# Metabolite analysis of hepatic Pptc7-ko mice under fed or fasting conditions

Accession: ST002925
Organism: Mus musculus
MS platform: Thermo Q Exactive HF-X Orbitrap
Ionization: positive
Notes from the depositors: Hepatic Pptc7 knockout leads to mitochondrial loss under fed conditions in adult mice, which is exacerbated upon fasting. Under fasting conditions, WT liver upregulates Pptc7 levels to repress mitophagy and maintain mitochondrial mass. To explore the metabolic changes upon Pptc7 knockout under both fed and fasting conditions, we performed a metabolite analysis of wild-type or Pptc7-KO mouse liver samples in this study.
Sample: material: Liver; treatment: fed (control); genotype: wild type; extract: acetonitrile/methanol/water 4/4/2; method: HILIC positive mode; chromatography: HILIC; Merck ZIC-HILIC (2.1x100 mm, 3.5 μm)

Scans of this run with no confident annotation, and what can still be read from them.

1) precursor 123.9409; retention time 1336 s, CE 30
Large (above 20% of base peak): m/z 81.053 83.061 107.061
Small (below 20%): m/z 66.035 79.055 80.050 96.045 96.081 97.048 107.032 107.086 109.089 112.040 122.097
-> Unknown.

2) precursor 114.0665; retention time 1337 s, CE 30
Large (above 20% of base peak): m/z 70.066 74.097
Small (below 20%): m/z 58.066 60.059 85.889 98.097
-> Ion formula C4H8N3O+; adduct and structure open. A better scan would help confirm this.

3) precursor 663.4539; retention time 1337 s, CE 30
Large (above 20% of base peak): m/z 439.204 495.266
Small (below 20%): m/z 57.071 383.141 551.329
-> [M+H]+ of C42H63O4P; probably Tris(2,4-di-tert-butylphenyl)phosphate, CC(C)(C)c1ccc(OP(=O)(Oc2ccc(C(C)(C)C)cc2C(C)(C)C)Oc2ccc(C(C)(C)C)cc2C(C)(C)C)c(C(C)(C)C)c1 or a near isomer. (p = 0.83).
Chance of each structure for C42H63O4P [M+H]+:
- Tris(2,4-di-tert-butylphenyl)phosphate, CC(C)(C)c1ccc(OP(=O)(Oc2ccc(C(C)(C)C)cc2C(C)(C)C)Oc2ccc(C(C)(C)C)cc2C(C)(C)C)c(C(C)(C)C)c1 0.43
- tris(3,5-ditert-butylphenyl) phosphate, CC(C)(C)c1cc(OP(=O)(Oc2cc(C(C)(C)C)cc(C(C)(C)C)c2)Oc2cc(C(C)(C)C)cc(C(C)(C)C)c2)cc(C(C)(C)C)c1 0.03
- other 0.54

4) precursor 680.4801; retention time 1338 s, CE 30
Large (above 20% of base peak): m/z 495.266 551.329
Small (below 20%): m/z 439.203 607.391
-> Ion formula C42H67NO4P+; adduct and structure open. Another ion of the same compound would help confirm this.

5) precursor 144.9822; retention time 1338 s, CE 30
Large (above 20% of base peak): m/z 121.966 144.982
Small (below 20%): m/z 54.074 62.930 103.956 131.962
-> Reads as inorganic or metal-containing ion. (p = 0.80)

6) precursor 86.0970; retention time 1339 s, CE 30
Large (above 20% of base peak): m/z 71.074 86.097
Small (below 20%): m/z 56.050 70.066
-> Tentative composition C5H12N+. (p = 0.84).
Chance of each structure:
- n,n,n-trimethylethenaminium, C=C[N+](C)(C)C as [M]+ 0.17
- diethyl(methanidylidene)azanium, [CH-]=[N+](CC)CC as [M+H]+ 0.07
- N-ethenyl-N-methylethanamine, C=CN(C)CC as [M+H]+ 0.03
- other 0.73

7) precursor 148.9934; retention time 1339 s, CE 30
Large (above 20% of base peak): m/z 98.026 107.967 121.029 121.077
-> Reads as inorganic or metal-containing ion. A better scan would help confirm this. (p = 0.78)

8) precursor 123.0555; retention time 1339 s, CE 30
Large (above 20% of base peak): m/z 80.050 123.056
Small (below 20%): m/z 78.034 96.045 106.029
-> Mass differences fit HCN to 96.045, HNCO to 80.050. Peaks explained: 106.029 C6H4NO+, 96.045 C5H6NO+, 80.050 C5H6N+, 78.034 C5H4N+. [M+H]+ of C6H6N2O; best candidate, uncertain: Nicotinamide, NC(=O)c1cccnc1. (p = 0.65).
Chance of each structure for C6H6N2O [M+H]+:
- Nicotinamide, NC(=O)c1cccnc1 0.65
- other 0.35

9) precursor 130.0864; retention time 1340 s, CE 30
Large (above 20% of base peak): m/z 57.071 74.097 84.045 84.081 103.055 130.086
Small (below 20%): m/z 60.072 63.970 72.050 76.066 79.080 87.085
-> Mass differences fit CH2O2 to 84.081, C2H6O to 84.045. C6H12NO2+; most likely C6H11NO2 as [M+H]+. No structure assigned. (p = 0.89) The spectrum may be mixed.
Chance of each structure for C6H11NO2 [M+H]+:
- Pipecolic acid, O=C(O)C1CCCCN1 0.20
- cycloleucine, NC1(C(=O)O)CCCC1 0.04
- 2-imino-3-methylpentanoic acid, CCC(C)C(=N)C(=O)O 0.04
- N-(2-methylpropyl)-2-oxoacetamide, CC(C)CNC(=O)C=O 0.03
- other 0.69

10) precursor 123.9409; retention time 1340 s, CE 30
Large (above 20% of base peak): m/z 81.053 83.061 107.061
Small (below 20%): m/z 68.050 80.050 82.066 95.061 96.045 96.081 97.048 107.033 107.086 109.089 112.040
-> Unassigned.

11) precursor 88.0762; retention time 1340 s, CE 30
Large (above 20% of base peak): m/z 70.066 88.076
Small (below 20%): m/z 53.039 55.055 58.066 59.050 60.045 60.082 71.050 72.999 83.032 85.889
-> Mass differences fit NH3 to 71.050, H2O to 70.066, H2O + NH3 to 53.039. C4H10NO+; most likely C4H9NO as [M+H]+. No structure assigned. (p = 0.79).
Chance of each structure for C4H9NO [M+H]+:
- 2-methylazetidin-2-ol, CC1(O)CCN1 0.04
- 3-aminobut-3-en-2-ol, C=C(N)C(C)O 0.04
- 1-imino-2-methylpropan-2-ol, CC(C)(O)C=N 0.03
- other 0.89

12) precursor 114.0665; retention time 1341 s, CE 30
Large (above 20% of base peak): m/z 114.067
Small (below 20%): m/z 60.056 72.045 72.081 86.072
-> Mass differences fit CO to 86.072. Main product ions: 86.072 C3H8N3+, 72.045 C3H6NO+. [M+H]+ of C4H7N3O; best candidate, uncertain: Creatinine, CN1CC(=O)NC1=N. (p = 0.59).
Chance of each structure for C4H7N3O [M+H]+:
- Creatinine, CN1CC(=O)NC1=N 0.59
- other 0.41

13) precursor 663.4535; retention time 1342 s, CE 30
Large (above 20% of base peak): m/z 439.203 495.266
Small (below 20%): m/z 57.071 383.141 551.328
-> Ion formula C42H64O4P+; adduct and structure open.

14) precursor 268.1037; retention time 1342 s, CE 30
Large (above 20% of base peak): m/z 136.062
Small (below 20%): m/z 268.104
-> Mass differences fit C5H8O4 to 136.062. [M+H]+ of C10H13N5O4; best candidate, uncertain: Adenosine, Nc1ncnc2c1ncn2C1OC(CO)C(O)C1O. (p = 0.64).
Chance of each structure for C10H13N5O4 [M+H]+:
- Adenosine, Nc1ncnc2c1ncn2C1OC(CO)C(O)C1O 0.64
- other 0.36

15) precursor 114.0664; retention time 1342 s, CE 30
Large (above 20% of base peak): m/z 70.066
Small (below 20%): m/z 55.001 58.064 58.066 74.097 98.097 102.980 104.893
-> Ion formula C4H8N3O+; adduct and structure open. A better scan would help confirm this.

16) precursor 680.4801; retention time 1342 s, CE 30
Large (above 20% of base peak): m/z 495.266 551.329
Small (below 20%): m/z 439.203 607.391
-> Tentative composition C42H67NO4P+.

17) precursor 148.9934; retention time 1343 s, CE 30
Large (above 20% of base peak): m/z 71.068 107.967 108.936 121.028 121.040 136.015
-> Reads as inorganic or metal-containing ion. A better scan would help confirm this. (p = 0.78)

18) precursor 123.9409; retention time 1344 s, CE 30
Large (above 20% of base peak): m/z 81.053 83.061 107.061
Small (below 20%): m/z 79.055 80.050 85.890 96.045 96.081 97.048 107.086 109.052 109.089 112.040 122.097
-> No annotation.

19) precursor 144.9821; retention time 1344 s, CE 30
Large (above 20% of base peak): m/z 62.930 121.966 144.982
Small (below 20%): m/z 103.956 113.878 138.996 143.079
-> Reads as inorganic or metal-containing ion. (p = 0.80)
